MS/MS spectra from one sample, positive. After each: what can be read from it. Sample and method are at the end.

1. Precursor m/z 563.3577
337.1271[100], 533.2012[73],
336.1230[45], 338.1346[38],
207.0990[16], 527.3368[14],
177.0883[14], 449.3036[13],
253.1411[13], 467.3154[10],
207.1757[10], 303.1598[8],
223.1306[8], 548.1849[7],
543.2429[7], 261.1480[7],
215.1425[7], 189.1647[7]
Ion formula probably C32H51O8+. Confidence 0.81. Eluted at 4.9 min.
Annotated peaks: m/z 215.1425 C15H19O+; m/z 261.1480 C16H21O3+; m/z 303.1598 C18H23O4+; m/z 337.1271 C17H21O7+; m/z 338.1346 C17H22O7+•; m/z 449.3036 C30H41O3+ (C2H10O5 lost); m/z 467.3154 C30H43O4+ (C2H8O4 lost); m/z 527.3368 C32H47O6+ (2 H2O lost)

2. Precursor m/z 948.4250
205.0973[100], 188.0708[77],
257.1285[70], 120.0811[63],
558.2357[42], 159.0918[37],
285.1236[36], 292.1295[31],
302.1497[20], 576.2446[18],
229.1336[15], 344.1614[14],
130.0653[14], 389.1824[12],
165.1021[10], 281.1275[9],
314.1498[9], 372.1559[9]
Likely formula C49H57N9O11 ([M+H]+, ion C49H58N9O11+). Confidence 0.84. Eluted at 5.9 min.
Annotated peaks: m/z 120.0811 C8H10N+; m/z 130.0653 C9H8N+; m/z 159.0918 C10H11N2+; m/z 165.1021 C9H13N2O+; m/z 188.0708 C11H10NO2+; m/z 205.0973 C11H13N2O2+; m/z 229.1336 C14H17N2O+; m/z 257.1285 C15H17N2O2+; m/z 285.1236 C16H17N2O3+; m/z 302.1497 C16H20N3O3+; m/z 314.1498 C17H20N3O3+

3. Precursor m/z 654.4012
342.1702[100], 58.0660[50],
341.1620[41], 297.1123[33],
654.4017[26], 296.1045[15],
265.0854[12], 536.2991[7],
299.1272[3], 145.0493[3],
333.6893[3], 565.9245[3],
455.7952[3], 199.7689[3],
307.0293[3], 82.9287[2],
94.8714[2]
Ion formula probably C38H56NO8+. Another ion of the same compound would help confirm this. Confidence 0.57. Eluted at 5.8 min.
Annotated peaks: m/z 58.0660 C3H8N+; m/z 265.0854 C17H13O3+; m/z 296.1045 C18H16O4+•; m/z 297.1123 C18H17O4+; m/z 341.1620 C20H23NO4+•; m/z 342.1702 C20H24NO4+; m/z 536.2991 C32H42NO6+ (C6H14O2 lost); m/z 654.4017 C38H56NO8+ (precursor)

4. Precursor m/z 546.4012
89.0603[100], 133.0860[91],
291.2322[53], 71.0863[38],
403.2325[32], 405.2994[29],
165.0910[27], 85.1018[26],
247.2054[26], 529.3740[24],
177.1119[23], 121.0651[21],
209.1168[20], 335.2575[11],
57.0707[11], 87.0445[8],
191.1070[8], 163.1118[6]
[M+NH4]+ of C29H52O8; a weak lead is CCCCCCCCCc1ccc(OCCOCCOCCOCCOCCOCCOCCO)cc1 or something close to it. Class: Benzene and substituted derivatives. Confidence 0.52. Eluted at 7.3 min.
Annotated peaks: m/z 57.0707 C4H9+; m/z 71.0863 C5H11+; m/z 85.1018 C6H13+; m/z 87.0445 C4H7O2+; m/z 121.0651 C8H9O+; m/z 163.1118 C11H15O+; m/z 165.0910 C10H13O2+; m/z 191.1070 C12H15O2+; m/z 209.1168 C12H17O3+; m/z 247.2054 C17H27O+; m/z 291.2322 C19H31O2+; m/z 403.2325 C20H35O8+ (C9H21N lost); m/z 529.3740 C29H53O8+ (NH3 lost)
Structure candidates for C29H52O8 [M+NH4]+, most likely first: CCCCCCCCCc1ccc(OCCOCCOCCOCCOCCOCCOCCO)cc1 21%; CCCCCCC(C)(C)c1ccc(OCCOCCOCCOCCOCCOCCOCCO)cc1 18%; other 61%

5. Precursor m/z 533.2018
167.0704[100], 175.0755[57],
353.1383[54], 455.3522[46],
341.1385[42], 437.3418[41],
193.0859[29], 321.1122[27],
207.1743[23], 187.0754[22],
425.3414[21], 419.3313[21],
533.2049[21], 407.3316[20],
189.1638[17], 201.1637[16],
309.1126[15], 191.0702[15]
Mass differences fit C6H12O6 to 353.1383. Tentative formulas, best first: C27H33O11+ (74% of fragment height). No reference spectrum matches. Eluted at 4.9 min.

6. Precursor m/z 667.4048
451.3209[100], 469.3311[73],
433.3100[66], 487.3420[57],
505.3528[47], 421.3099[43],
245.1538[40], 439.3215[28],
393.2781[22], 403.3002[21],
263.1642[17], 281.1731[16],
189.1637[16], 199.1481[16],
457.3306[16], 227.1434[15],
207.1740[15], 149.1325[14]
Ion formula C36H59O11+; adduct and structure open. Class: Prenol lipids. Confidence 1.00. Eluted at 4.8 min.
Annotated peaks: m/z 199.1481 C15H19+; m/z 207.1740 C14H23O+; m/z 227.1434 C16H19O+; m/z 245.1538 C16H21O2+; m/z 263.1642 C16H23O3+; m/z 439.3215 C29H43O3+; m/z 457.3306 C29H45O4+; m/z 469.3311 C30H45O4+ (C6H14O7 lost); m/z 487.3420 C30H47O5+ (C6H12O6 lost); m/z 505.3528 C30H49O6+ (C6H10O5 lost)

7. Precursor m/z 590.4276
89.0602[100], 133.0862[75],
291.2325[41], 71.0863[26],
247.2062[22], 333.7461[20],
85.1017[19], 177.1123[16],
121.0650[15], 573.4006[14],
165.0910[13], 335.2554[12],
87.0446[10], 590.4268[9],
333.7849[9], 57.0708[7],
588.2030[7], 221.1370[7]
[M+NH4]+ of C31H56O9; a weak lead is CCCCCCCCCc1ccc(OCCOCCOCCOCCOCCOCCOCCOCCO)cc1 or something close to it. Class: Phenol ethers. Confidence 0.52. Eluted at 7.1 min.
Annotated peaks: m/z 57.0708 C4H9+; m/z 71.0863 C5H11+; m/z 85.1017 C6H13+; m/z 87.0446 C4H7O2+; m/z 121.0650 C8H9O+; m/z 165.0910 C10H13O2+; m/z 247.2062 C17H27O+; m/z 291.2325 C19H31O2+; m/z 573.4006 C31H57O9+ (NH3 lost); m/z 590.4268 C31H60NO9+ (precursor)
Structure candidates for C31H56O9 [M+NH4]+, most likely first: CCCCCCCCCc1ccc(OCCOCCOCCOCCOCCOCCOCCOCCO)cc1 42%; CCCCCCC(C)(C)c1ccc(OCCOCCOCCOCCOCCOCCOCCOCCO)cc1 7%; CCC(C)CCC(CC)c1ccc(OCCOCCOCCOCCOCCOCCOCCOCCO)cc1 3%; other 48%

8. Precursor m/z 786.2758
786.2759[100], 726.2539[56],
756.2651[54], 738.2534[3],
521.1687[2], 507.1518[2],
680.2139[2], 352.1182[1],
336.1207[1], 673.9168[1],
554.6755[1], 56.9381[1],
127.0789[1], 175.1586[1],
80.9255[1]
Mass differences fit CH2O to 756.2651, C2H4O2 to 726.2539. No confident formula. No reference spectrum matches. Eluted at 5.3 min.

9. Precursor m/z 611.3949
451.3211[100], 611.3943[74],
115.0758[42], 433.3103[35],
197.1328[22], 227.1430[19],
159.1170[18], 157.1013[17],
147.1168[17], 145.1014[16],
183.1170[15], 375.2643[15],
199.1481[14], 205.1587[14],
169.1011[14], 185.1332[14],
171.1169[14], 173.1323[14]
Ion formula probably C37H55O7+. Confidence 0.88. Eluted at 5.6 min.
Annotated peaks: m/z 115.0758 C6H11O2+; m/z 145.1014 C11H13+; m/z 147.1168 C11H15+; m/z 157.1013 C12H13+; m/z 169.1011 C13H13+; m/z 171.1169 C13H15+; m/z 183.1170 C14H15+; m/z 185.1332 C14H17+; m/z 197.1328 C15H17+; m/z 199.1481 C15H19+; m/z 205.1587 C14H21O+; m/z 227.1430 C16H19O+; m/z 433.3103 C30H41O2+ (C7H14O5 lost); m/z 451.3211 C30H43O3+ (C7H12O4 lost); m/z 611.3943 C37H55O7+ (precursor)

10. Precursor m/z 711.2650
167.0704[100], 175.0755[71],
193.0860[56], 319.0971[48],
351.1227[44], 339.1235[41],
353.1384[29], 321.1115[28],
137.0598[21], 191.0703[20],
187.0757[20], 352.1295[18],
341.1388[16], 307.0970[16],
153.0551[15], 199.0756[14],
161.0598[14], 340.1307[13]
Ion formula probably C37H43O14+. Confidence 0.88. Eluted at 4.9 min.
Annotated peaks: m/z 137.0598 C8H9O2+; m/z 153.0551 C8H9O3+; m/z 161.0598 C10H9O2+; m/z 167.0704 C9H11O3+; m/z 175.0755 C11H11O2+; m/z 187.0757 C12H11O2+; m/z 191.0703 C11H11O3+; m/z 193.0860 C11H13O3+; m/z 199.0756 C13H11O2+; m/z 307.0970 C19H15O4+; m/z 319.0971 C20H15O4+; m/z 321.1115 C20H17O4+; m/z 339.1235 C20H19O5+; m/z 340.1307 C20H20O5+•; m/z 341.1388 C20H21O5+; m/z 351.1227 C21H19O5+; m/z 352.1295 C21H20O5+•; m/z 353.1384 C21H21O5+

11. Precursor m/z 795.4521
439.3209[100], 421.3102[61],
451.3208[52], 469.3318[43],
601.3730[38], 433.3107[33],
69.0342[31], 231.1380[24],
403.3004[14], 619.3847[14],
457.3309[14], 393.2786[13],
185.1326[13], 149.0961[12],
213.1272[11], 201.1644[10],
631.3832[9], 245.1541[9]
Likely formula C42H66O14 ([M+H]+, ion C42H67O14+). Confidence 0.83. Eluted at 5.8 min.
Annotated peaks: m/z 69.0342 C4H5O+; m/z 149.0961 C10H13O+; m/z 185.1326 C14H17+; m/z 201.1644 C15H21+; m/z 213.1272 C15H17O+; m/z 231.1380 C15H19O2+; m/z 245.1541 C16H21O2+; m/z 393.2786 C27H37O2+; m/z 403.3004 C29H39O+; m/z 421.3102 C29H41O2+; m/z 433.3107 C30H41O2+; m/z 439.3209 C29H43O3+; m/z 451.3208 C30H43O3+; m/z 457.3309 C29H45O4+; m/z 469.3318 C30H45O4+; m/z 601.3730 C35H53O8+ (C7H14O6 lost); m/z 619.3847 C35H55O9+ (C7H12O5 lost); m/z 631.3832 C36H55O9+ (C6H12O5 lost)

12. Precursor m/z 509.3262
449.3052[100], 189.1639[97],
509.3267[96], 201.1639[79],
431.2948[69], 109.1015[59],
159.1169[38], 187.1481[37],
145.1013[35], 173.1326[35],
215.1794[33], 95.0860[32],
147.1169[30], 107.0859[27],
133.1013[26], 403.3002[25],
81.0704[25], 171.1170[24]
Ion formula probably C32H45O5+. Confidence 0.82. Eluted at 6.9 min.
Annotated peaks: m/z 81.0704 C6H9+; m/z 95.0860 C7H11+; m/z 107.0859 C8H11+; m/z 109.1015 C8H13+; m/z 133.1013 C10H13+; m/z 145.1013 C11H13+; m/z 147.1169 C11H15+; m/z 171.1170 C13H15+; m/z 187.1481 C14H19+; m/z 201.1639 C15H21+; m/z 215.1794 C16H23+; m/z 403.3002 C29H39O+ (C3H6O4 lost); m/z 431.2948 C30H39O2+ (C2H6O3 lost); m/z 449.3052 C30H41O3+ (C2H4O2 lost); m/z 509.3267 C32H45O5+ (precursor)

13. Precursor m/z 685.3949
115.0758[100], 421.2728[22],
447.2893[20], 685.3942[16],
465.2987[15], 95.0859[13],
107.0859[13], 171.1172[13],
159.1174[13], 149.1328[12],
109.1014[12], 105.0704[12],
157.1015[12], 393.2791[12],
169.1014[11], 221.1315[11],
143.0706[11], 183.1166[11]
Ion formula C39H57O10+; adduct and structure open. A better scan would help confirm this. Confidence 0.92. Eluted at 6.4 min.
Annotated peaks: m/z 95.0859 C7H11+; m/z 105.0704 C8H9+; m/z 107.0859 C8H11+; m/z 109.1014 C8H13+; m/z 115.0758 C6H11O2+; m/z 143.0706 C7H11O3+; m/z 157.1015 C12H13+; m/z 169.1014 C13H13+; m/z 171.1172 C13H15+; m/z 183.1166 C14H15+; m/z 393.2791 C27H37O2+; m/z 421.2728 C28H37O3+; m/z 447.2893 C30H39O3+; m/z 465.2987 C30H41O4+; m/z 685.3942 C39H57O10+ (precursor)

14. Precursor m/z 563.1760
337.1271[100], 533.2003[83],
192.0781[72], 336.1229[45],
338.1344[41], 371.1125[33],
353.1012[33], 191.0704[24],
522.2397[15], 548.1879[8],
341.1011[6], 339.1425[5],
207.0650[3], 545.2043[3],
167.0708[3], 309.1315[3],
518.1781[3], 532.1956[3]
Ion formula probably C27H31O13+. Confidence 0.69. Eluted at 5.0 min.
Annotated peaks: m/z 191.0704 C11H11O3+; m/z 192.0781 C11H12O3+•; m/z 337.1271 C17H21O7+; m/z 339.1425 C17H23O7+; m/z 341.1011 C19H17O6+; m/z 353.1012 C20H17O6+; m/z 371.1125 C20H19O7+ (C7H12O6 lost)

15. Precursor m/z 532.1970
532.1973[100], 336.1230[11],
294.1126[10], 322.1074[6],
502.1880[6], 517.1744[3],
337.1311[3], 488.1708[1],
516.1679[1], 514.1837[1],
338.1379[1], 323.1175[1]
[M+H]+ of C30H29NO8; best candidate, uncertain: COc1cc(Cc2nccc3cc(OC)c(OC)cc23)c(C2OC(=O)c3c2ccc(OC)c3OC)cc1OC. Confidence 0.60. Eluted at 5.1 min.
Annotated peaks: m/z 294.1126 C18H16NO3+; m/z 322.1074 C19H16NO4+; m/z 336.1230 C20H18NO4+ (C10H12O4 lost); m/z 337.1311 C20H19NO4+•; m/z 338.1379 C20H20NO4+ (C10H10O4 lost); m/z 488.1708 C28H26NO7+ (C2H4O lost); m/z 502.1880 C29H28NO7+ (CH2O lost); m/z 516.1679 C29H26NO8+ (CH4 lost); m/z 517.1744 C29H27NO8+•; m/z 532.1973 C30H30NO8+ (precursor)
Structure candidates for C30H29NO8 [M+H]+, most likely first: COc1cc(Cc2nccc3cc(OC)c(OC)cc23)c(C2OC(=O)c3c2ccc(OC)c3OC)cc1OC 60%; other 40%

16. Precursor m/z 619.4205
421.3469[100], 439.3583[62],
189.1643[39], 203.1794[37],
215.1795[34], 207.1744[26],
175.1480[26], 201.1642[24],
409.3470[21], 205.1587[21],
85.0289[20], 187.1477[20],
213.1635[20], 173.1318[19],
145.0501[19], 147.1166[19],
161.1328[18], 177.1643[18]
Likely formula C36H58O8 ([M+H]+, ion C36H59O8+). Confidence 0.78. Eluted at 4.8 min.
Annotated peaks: m/z 85.0289 C4H5O2+; m/z 145.0501 C6H9O4+; m/z 147.1166 C11H15+; m/z 161.1328 C12H17+; m/z 175.1480 C13H19+; m/z 177.1643 C13H21+; m/z 187.1477 C14H19+; m/z 201.1642 C15H21+; m/z 203.1794 C15H23+; m/z 205.1587 C14H21O+; m/z 207.1744 C14H23O+; m/z 213.1635 C16H21+; m/z 215.1795 C16H23+; m/z 409.3470 C29H45O+; m/z 421.3469 C30H45O+ (C6H14O7 lost); m/z 439.3583 C30H47O2+ (C6H12O6 lost)

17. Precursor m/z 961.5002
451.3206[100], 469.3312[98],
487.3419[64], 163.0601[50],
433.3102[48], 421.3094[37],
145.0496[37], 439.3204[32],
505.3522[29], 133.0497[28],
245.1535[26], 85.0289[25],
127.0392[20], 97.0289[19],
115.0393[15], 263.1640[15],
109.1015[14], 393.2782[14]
Likely formula C47H76O20 ([M+H]+, ion C47H77O20+). Confidence 0.89. Eluted at 4.8 min.
Annotated peaks: m/z 85.0289 C4H5O2+; m/z 97.0289 C5H5O2+; m/z 109.1015 C8H13+; m/z 115.0393 C5H7O3+; m/z 127.0392 C6H7O3+; m/z 133.0497 C5H9O4+; m/z 145.0496 C6H9O4+; m/z 163.0601 C6H11O5+; m/z 245.1535 C16H21O2+; m/z 263.1640 C16H23O3+; m/z 393.2782 C27H37O2+; m/z 421.3094 C29H41O2+; m/z 433.3102 C30H41O2+; m/z 439.3204 C29H43O3+; m/z 451.3206 C30H43O3+; m/z 469.3312 C30H45O4+; m/z 487.3419 C30H47O5+; m/z 505.3522 C30H49O6+

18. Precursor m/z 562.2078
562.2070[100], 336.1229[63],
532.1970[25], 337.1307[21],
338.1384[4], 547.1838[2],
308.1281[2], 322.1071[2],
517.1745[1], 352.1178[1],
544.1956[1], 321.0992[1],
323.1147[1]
Mass differences fit CH2O to 532.1970. Tentative formulas, best first: C31H32NO9+ (100% of fragment height). Top candidate: [M+H]+ of C31H31NO9. Assuming C31H32NO9+: assigned ions: 532.1970 C30H30NO8+, 338.1384 C20H20NO4+, 336.1229 C20H18NO4+. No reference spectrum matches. Eluted at 5.0 min.

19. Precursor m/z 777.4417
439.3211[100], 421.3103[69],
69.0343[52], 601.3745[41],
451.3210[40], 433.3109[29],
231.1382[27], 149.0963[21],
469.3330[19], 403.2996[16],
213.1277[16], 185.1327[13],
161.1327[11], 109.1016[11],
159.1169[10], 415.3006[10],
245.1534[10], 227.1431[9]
Ion formula probably C42H65O13+. Confidence 0.86. Eluted at 5.8 min.
Annotated peaks: m/z 69.0343 C4H5O+; m/z 109.1016 C8H13+; m/z 149.0963 C10H13O+; m/z 161.1327 C12H17+; m/z 185.1327 C14H17+; m/z 213.1277 C15H17O+; m/z 227.1431 C16H19O+; m/z 231.1382 C15H19O2+; m/z 245.1534 C16H21O2+; m/z 403.2996 C29H39O+; m/z 415.3006 C30H39O+; m/z 421.3103 C29H41O2+; m/z 433.3109 C30H41O2+; m/z 439.3211 C29H43O3+; m/z 451.3210 C30H43O3+; m/z 469.3330 C30H45O4+; m/z 601.3745 C35H53O8+ (C7H12O5 lost)

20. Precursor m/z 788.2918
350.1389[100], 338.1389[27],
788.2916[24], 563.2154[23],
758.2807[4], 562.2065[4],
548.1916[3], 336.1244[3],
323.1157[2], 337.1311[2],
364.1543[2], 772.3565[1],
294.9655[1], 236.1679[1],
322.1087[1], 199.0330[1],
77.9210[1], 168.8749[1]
Ion formula probably C42H46NO14+. Another ion of the same compound would help confirm this. Confidence 0.66. Eluted at 4.9 min.
Annotated peaks: m/z 338.1389 C20H20NO4+; m/z 350.1389 C21H20NO4+; m/z 562.2065 C31H32NO9+; m/z 758.2807 C41H44NO13+ (CH2O lost); m/z 788.2916 C42H46NO14+ (precursor)

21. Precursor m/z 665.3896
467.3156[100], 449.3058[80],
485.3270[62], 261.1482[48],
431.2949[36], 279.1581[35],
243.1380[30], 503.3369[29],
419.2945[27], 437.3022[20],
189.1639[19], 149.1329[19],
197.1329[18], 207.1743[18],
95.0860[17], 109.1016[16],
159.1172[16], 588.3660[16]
Likely formula C36H56O11 ([M+H]+, ion C36H57O11+). Class: Prenol lipids. Confidence 0.82. Eluted at 5.4 min.
Annotated peaks: m/z 95.0860 C7H11+; m/z 109.1016 C8H13+; m/z 197.1329 C15H17+; m/z 207.1743 C14H23O+; m/z 243.1380 C16H19O2+; m/z 261.1482 C16H21O3+; m/z 279.1581 C16H23O4+; m/z 467.3156 C30H43O4+ (C6H14O7 lost); m/z 485.3270 C30H45O5+ (C6H12O6 lost); m/z 503.3369 C30H47O6+ (C6H10O5 lost); m/z 588.3660 C34H52O8+•

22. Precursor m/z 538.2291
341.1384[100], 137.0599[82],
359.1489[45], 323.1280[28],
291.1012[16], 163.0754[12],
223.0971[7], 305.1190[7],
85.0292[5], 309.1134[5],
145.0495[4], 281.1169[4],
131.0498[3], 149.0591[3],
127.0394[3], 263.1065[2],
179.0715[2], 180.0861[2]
[M+NH4]+ of C26H32O11; a weak lead is Matairesinoside, COc1cc(CC2COC(=O)C2Cc2ccc(OC3OC(CO)C(O)C(O)C3O)c(OC)c2)ccc1O or something close to it. Class: Lignan glycosides. Confidence 0.53. Eluted at 5.0 min.
Annotated peaks: m/z 85.0292 C4H5O2+; m/z 137.0599 C8H9O2+; m/z 163.0754 C10H11O2+; m/z 223.0971 C12H15O4+; m/z 291.1012 C19H15O3+; m/z 341.1384 C20H21O5+ (C6H15NO6 lost); m/z 359.1489 C20H23O6+ (C6H13NO5 lost)
Structure candidates for C26H32O11 [M+NH4]+, most likely first: Matairesinoside, COc1cc(CC2COC(=O)C2Cc2ccc(OC3OC(CO)C(O)C(O)C3O)c(OC)c2)ccc1O 53%; Styraxlignolide d, COc1cc(CC2C(=O)OCC2Cc2ccc(OC3OC(CO)C(O)C(O)C3O)c(OC)c2)ccc1O 8%; other 39%

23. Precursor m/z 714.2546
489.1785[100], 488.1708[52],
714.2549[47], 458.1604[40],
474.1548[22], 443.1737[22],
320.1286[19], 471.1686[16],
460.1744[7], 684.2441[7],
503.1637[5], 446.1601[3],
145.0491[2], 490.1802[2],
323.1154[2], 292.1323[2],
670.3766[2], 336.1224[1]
Tentative formulas, best first: C39H40NO12+ (96% of fragment height). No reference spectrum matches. Eluted at 5.7 min.

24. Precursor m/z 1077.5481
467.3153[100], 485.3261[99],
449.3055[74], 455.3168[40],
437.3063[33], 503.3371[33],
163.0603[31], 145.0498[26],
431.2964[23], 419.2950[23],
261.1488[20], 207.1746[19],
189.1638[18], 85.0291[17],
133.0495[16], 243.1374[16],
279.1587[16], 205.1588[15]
Ion formula probably C52H85O23+. Confidence 0.80. Eluted at 5.2 min.
Annotated peaks: m/z 85.0291 C4H5O2+; m/z 133.0495 C5H9O4+; m/z 145.0498 C6H9O4+; m/z 163.0603 C6H11O5+; m/z 205.1588 C14H21O+; m/z 207.1746 C14H23O+; m/z 243.1374 C16H19O2+; m/z 261.1488 C16H21O3+; m/z 279.1587 C16H23O4+; m/z 419.2950 C29H39O2+; m/z 431.2964 C30H39O2+; m/z 437.3063 C29H41O3+; m/z 449.3055 C30H41O3+; m/z 455.3168 C29H43O4+; m/z 467.3153 C30H43O4+; m/z 485.3261 C30H45O5+; m/z 503.3371 C30H47O6+

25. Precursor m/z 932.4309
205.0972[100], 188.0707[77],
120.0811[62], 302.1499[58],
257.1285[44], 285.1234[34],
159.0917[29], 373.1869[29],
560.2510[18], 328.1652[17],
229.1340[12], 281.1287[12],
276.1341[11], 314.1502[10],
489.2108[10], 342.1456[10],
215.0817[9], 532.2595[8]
Small ions: 159.0917 C10H11N2+, 120.0811 C8H10N+. No confident formula. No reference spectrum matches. Eluted at 6.0 min.

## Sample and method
Species: Jeffersonia diphylla
Acquired on: Orbitrap Fusion
Setting: botanical garden, adult live plants
Material: stem
Project: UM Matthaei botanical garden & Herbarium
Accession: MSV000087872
